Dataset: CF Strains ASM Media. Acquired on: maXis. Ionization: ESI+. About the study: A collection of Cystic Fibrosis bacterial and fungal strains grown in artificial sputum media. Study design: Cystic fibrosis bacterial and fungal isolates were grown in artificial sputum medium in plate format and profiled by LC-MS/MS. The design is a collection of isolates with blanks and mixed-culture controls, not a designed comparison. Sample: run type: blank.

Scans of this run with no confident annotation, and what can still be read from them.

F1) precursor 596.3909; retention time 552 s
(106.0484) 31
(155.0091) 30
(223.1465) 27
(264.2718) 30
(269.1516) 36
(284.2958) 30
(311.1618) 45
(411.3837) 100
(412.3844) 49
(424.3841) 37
Tentatively the lipid PS O-23:0 (C29H58NO9P, [M+H]+).
Peak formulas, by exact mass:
155.0091: C3H8O5P+
284.2958: C18H38NO+
411.3837: C26H51O3+

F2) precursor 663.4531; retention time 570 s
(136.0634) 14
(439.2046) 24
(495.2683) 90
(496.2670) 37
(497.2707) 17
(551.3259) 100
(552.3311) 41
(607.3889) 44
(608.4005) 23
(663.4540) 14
[M+H]+ of C42H63O4P; a weak lead is Tris(2,4-di-tert-butylphenyl)phosphate, CC(C)(C)c1ccc(OP(=O)(Oc2ccc(C(C)(C)C)cc2C(C)(C)C)Oc2ccc(C(C)(C)C)cc2C(C)(C)C)c(C(C)(C)C)c1 or something close to it.

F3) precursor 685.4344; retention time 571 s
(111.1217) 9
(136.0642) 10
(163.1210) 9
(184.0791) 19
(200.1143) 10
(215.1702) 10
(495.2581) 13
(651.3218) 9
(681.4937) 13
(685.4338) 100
The ion is C42H63NaO4P+. This ion alone may not settle the call.

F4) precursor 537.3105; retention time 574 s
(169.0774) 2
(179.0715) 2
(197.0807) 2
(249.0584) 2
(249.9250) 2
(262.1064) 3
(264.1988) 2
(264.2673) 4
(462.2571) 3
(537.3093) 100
Tentative composition C31H47NaO4P+. This ion alone may not settle the call.

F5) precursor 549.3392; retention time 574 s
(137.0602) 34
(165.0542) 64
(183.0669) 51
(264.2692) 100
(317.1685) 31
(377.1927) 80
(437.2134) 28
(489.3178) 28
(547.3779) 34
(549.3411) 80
Losses from the precursor: C2H4O2 to 489.3178.

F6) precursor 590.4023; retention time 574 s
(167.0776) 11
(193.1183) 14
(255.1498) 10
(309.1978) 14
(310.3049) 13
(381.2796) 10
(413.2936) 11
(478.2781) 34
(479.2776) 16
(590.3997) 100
Formula candidates: C30H60N3O4S2+, score 0.09.

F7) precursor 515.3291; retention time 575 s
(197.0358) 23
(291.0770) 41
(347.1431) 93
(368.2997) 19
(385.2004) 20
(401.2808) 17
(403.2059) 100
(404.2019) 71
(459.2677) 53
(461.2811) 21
Tentative composition C31H48O4P+.

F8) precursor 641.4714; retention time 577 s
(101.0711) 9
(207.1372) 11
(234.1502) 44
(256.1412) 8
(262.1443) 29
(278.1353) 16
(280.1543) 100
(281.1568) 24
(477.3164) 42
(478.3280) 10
By mass alone: 101.0711 C4H9N2O+.

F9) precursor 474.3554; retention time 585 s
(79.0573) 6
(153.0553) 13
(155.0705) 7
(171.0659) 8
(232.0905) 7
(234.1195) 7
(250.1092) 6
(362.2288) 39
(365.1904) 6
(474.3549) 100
Tentative composition C29H48NO4+. This scan alone may not settle the call.

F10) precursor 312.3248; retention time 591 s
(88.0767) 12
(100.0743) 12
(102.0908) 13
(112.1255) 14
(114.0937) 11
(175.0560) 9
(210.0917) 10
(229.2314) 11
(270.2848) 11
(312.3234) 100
Tentative composition C20H42NO+. This scan alone may not settle the call.

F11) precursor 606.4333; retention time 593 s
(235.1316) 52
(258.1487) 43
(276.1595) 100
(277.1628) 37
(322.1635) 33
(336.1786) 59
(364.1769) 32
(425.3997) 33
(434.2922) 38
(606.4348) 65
Not annotated.

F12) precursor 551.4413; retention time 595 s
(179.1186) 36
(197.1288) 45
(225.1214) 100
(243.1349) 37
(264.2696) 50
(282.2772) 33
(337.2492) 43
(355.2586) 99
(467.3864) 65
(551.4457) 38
Tentative composition C32H59N2O5+. This scan alone may not settle the call.
Peak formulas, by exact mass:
179.1186: C10H15N2O+
197.1288: C10H17N2O2+
243.1349: C11H19N2O4+
264.2696: C18H34N+
282.2772: C18H36NO+
337.2492: C19H33N2O3+
355.2586: C19H35N2O4+
551.4457: C32H59N2O5+ precursor

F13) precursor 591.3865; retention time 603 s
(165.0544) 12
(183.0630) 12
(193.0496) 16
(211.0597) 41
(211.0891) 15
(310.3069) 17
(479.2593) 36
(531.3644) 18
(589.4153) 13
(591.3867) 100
Tentative composition C32H56NaO8+. The call may need more than this one scan.
Peak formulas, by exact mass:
165.0544: C9H9O3+
183.0630: C7H12NaO4+
193.0496: C10H9O4+
211.0597: C10H11O5+
479.2593: C24H40NaO8+
531.3644: C30H52NaO6+
591.3867: C32H56NaO8+ precursor

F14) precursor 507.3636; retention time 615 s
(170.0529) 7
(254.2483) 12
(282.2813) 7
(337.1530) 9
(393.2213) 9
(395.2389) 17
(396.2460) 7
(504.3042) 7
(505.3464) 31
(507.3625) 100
Formula candidates: C25H51N2O8+, score 0.08.

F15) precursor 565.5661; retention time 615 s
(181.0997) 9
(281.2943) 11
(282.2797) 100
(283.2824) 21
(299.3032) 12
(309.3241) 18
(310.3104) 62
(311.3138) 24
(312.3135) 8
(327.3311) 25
[M+H]+ of C36H72N2O2; probably N-[2-(hexadecanoylamino)ethyl]octadecanamide, CCCCCCCCCCCCCCCCCC(=O)NCCNC(=O)CCCCCCCCCCCCCCC or a near isomer. Likely class: Fatty Acyls.
Chance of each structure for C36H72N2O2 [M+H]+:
N-[2-(hexadecanoylamino)ethyl]octadecanamide, CCCCCCCCCCCCCCCCCC(=O)NCCNC(=O)CCCCCCCCCCCCCCC, p=73%
not listed, p=27%
Peak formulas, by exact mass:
281.2943: C18H37N2+
282.2797: C18H36NO+
309.3241: C20H41N2+
310.3104: C20H40NO+
